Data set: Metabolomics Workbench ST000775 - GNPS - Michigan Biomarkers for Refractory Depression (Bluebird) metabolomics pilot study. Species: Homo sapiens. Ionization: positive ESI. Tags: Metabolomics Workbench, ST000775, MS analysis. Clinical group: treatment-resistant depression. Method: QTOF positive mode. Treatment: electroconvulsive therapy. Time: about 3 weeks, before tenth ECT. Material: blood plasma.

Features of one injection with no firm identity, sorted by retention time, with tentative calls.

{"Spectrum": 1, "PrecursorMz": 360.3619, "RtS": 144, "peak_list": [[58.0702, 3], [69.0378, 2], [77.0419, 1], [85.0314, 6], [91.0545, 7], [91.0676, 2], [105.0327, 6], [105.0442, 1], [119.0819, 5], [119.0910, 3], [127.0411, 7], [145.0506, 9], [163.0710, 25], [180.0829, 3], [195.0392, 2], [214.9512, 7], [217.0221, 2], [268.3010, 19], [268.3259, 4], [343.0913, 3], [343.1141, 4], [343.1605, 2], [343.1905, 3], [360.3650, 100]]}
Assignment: Tentative composition C25H46N+.

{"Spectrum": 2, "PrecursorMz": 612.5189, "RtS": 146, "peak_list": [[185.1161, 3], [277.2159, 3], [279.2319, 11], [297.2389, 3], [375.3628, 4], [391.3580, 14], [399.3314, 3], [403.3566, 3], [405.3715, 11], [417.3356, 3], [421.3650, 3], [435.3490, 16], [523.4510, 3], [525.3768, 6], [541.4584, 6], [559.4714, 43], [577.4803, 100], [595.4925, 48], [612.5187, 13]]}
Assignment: Likely formula C36H66O6 ([M+NH4]+, ion C36H70NO6+).
Fragment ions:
  612.5187 = precursor
  595.4925 = C36H67O6+ (loss of NH3)
  577.4803 = C36H65O5+ (loss of H2O + NH3)
  559.4714 = C36H63O4+ (loss of 2 H2O + NH3)
  405.3715 = C27H49O2+
  391.3580 = C26H47O2+
  375.3628 = C26H47O+
  279.2319 = C18H31O2+

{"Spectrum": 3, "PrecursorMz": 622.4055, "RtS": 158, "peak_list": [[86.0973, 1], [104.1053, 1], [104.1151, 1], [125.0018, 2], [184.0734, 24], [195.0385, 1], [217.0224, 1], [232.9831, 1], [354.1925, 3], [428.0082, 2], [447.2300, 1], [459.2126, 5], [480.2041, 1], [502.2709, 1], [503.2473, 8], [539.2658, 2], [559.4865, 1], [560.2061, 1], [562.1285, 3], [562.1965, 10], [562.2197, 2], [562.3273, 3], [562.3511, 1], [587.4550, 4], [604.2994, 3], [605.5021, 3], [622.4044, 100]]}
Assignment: Tentatively the lipid PC 23:1;O (C31H60NO9P, [M+H]+).
